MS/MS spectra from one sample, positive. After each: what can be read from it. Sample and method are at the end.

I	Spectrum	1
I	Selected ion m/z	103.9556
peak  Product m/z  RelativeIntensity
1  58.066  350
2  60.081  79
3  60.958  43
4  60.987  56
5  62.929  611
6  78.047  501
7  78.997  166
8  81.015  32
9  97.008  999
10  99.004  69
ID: No confident formula. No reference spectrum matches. Retention time: 332 s.

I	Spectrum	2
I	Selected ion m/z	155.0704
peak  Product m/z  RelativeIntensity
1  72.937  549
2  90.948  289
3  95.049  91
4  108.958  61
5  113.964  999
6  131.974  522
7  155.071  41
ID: The ion is C8H11O3+. Some main peaks are unassigned, so the spectrum may be mixed. Retention time: 348 s.

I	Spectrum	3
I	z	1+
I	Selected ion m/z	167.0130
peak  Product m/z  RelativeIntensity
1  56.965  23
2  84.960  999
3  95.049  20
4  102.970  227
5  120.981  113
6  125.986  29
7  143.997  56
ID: Likely inorganic or metal-containing ion. (p = 0.80). Retention time: 362 s.

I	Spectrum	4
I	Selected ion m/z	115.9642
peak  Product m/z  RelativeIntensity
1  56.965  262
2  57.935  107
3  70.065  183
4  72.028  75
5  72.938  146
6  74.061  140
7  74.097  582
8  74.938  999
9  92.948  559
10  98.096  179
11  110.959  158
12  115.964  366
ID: Likely inorganic or metal-containing ion. (p = 0.80). Retention time: 329 s.

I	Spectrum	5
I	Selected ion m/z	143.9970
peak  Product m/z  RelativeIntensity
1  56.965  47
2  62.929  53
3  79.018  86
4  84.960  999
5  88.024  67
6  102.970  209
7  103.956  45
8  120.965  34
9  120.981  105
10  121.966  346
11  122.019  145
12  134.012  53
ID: Likely inorganic or metal-containing ion. (p = 0.80). Retention time: 318 s.

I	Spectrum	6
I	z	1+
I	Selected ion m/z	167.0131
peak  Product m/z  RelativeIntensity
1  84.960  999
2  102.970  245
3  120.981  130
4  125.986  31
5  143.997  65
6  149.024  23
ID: Likely inorganic or metal-containing ion. (p = 0.80). Retention time: 317 s.

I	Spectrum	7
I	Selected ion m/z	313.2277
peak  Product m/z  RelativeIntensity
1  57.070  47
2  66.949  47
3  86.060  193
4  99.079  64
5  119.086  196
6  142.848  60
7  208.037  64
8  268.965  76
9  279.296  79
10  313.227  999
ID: Ion C20H29N2O+, likely [M+H]+ of C20H28N2O; structure open. This scan alone may not settle the call. (p = 0.71). Retention time: 345 s.
Structure candidates for C20H28N2O [M+H]+, most likely first: 35% CCCC12CN3CC(C)(CN(C1)C3c1ccc(CC)cc1)C2=O | 6% CCc1ccc(C2N3CC4(CC)CN2CC(CC)(C3)C4=O)cc1 | 59% other
Peak assignments: 313.227 precursor | 119.086 C9H11+ | 86.060 C4H8NO+ | 57.070 C4H9+

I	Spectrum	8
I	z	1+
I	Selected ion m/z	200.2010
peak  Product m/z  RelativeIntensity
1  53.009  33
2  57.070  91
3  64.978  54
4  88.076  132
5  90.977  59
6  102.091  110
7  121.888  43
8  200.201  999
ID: Likely Dodecanamide, CCCCCCCCCCCC(N)=O or a close isomer (C12H25NO, [M+H]+). (p = 0.77). Retention time: 360 s.
Structure candidates for C12H25NO [M+H]+, most likely first: 77% Dodecanamide, CCCCCCCCCCCC(N)=O | 23% other
Peak assignments: 200.201 precursor | 102.091 C5H12NO+ (C7H14 lost) | 88.076 C4H10NO+ | 57.070 C4H9+

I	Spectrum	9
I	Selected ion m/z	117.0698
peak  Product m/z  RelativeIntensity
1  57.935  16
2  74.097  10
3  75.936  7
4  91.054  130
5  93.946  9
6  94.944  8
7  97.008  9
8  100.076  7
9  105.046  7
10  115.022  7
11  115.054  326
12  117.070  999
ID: The ion is C9H9+. Retention time: 334 s.

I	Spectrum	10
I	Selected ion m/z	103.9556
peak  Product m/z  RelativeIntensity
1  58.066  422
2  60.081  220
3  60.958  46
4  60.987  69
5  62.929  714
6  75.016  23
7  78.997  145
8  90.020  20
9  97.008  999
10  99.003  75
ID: No confident formula. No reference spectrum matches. Retention time: 360 s.

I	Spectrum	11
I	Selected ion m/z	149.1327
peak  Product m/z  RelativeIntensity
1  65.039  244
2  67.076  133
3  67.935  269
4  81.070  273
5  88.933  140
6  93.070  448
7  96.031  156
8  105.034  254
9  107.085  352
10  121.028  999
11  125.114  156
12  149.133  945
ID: The ion is C11H17+. This scan alone may not settle the call. Retention time: 346 s.

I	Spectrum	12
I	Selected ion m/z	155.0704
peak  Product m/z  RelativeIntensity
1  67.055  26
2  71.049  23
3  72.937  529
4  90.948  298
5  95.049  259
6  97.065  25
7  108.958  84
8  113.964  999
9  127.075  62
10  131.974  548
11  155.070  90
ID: The ion is C8H11O3+. Some main peaks are unassigned, so the spectrum may be mixed. Retention time: 326 s.

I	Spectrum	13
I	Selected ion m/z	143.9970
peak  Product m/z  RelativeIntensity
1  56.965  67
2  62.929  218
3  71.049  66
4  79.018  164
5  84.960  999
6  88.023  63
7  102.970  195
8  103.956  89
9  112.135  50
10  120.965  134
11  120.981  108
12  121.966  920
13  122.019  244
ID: Likely inorganic or metal-containing ion. (p = 0.80). Retention time: 364 s.

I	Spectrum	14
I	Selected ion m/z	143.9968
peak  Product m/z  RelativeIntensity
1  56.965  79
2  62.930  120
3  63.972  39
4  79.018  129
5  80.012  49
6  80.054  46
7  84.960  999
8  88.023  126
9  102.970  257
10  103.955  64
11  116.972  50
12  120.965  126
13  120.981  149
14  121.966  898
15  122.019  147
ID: Likely inorganic or metal-containing ion. (p = 0.80). Retention time: 341 s.

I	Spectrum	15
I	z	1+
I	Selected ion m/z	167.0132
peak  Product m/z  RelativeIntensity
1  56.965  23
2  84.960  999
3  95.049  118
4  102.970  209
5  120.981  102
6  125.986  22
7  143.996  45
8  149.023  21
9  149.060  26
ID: Likely inorganic or metal-containing ion. (p = 0.80). Retention time: 340 s.

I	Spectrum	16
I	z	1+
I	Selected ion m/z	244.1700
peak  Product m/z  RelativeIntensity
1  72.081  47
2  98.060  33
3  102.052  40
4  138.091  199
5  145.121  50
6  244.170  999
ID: Ion formula probably C16H22NO+. (p = 0.89). Retention time: 314 s.
Structure candidates for C16H21NO [M+H]+, most likely first: 14% C#CCCC1C2C=CC(C2)C1C(=O)N(C)CC=C | 86% other
Peak assignments: 244.170 precursor | 138.091 C8H12NO+ | 98.060 C5H8NO+ | 72.081 C4H10N+

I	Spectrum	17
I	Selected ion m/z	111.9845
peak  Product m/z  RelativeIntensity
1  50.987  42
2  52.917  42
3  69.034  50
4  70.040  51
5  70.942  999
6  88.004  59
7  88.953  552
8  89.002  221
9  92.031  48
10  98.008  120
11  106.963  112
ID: Likely inorganic or metal-containing ion. (p = 0.80). Retention time: 331 s.

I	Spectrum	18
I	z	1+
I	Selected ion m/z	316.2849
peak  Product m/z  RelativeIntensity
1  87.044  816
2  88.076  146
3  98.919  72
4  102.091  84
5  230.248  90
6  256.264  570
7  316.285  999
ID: Tentatively 2-[dodecyl(2-hydroxyethyl)amino]ethyl acetate, CCCCCCCCCCCCN(CCO)CCOC(C)=O or a related isomer (C18H37NO3, [M+H]+). (p = 0.51). Retention time: 323 s.
Structure candidates for C18H37NO3 [M+H]+, most likely first: 35% 2-[dodecyl(2-hydroxyethyl)amino]ethyl acetate, CCCCCCCCCCCCN(CCO)CCOC(C)=O | 65% other
Peak assignments: 316.285 precursor | 256.264 C16H34NO+ (C2H4O2 lost) | 230.248 C14H32NO+ (C4H6O2 lost) | 102.091 C5H12NO+ | 88.076 C4H10NO+ | 87.044 C4H7O2+

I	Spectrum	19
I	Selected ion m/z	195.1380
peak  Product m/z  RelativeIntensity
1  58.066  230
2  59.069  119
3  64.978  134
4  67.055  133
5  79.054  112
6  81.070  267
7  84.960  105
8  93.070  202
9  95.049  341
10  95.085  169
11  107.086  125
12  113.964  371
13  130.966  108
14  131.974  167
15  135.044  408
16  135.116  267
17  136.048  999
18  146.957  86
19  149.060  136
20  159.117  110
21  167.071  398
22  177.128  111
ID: Ion formula probably C12H19O2+. Retention time: 346 s.

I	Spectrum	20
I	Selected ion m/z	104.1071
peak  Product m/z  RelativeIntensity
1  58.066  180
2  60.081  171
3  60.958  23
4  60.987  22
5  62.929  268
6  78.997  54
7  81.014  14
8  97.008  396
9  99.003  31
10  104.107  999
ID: The ion is C5H14NO+. Retention time: 358 s.

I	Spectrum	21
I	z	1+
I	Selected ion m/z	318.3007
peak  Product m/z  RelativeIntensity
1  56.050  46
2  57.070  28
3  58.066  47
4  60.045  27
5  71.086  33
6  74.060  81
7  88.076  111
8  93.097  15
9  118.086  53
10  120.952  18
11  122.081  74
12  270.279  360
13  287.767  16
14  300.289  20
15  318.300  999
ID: Tentatively N,N-bis(2-hydroxyethyl)tetradecan-1-amine oxide, CCCCCCCCCCCCCC[N+]([O-])(CCO)CCO or a related isomer (C18H39NO3, [M+H]+). Likely class: Organonitrogen compounds. (p = 0.68). Retention time: 348 s.
Structure candidates for C18H39NO3 [M+H]+, most likely first: 68% N,N-bis(2-hydroxyethyl)tetradecan-1-amine oxide, CCCCCCCCCCCCCC[N+]([O-])(CCO)CCO | 32% other
Peak assignments: 318.300 precursor | 300.289 C18H38NO2+ (H2O lost) | 270.279 C17H36NO+ (CH4O2 lost) | 122.081 C4H12NO3+ | 118.086 C5H12NO2+ | 88.076 C4H10NO+ | 74.060 C3H8NO+ | 71.086 C5H11+ | 60.045 C2H6NO+ | 58.066 C3H8N+ | 57.070 C4H9+ | 56.050 C3H6N+

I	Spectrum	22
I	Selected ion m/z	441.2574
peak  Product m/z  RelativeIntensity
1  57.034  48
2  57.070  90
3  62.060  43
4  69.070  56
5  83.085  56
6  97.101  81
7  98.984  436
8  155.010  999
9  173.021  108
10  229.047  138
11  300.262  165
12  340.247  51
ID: By mass alone: 97.101 C7H13+, 83.085 C6H11+, 69.070 C5H9+, 57.070 C4H9+. No confident formula. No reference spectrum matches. Retention time: 349 s.

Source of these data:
Source given for the study: environmental samples
Mass spectrometer: Q Exactive
This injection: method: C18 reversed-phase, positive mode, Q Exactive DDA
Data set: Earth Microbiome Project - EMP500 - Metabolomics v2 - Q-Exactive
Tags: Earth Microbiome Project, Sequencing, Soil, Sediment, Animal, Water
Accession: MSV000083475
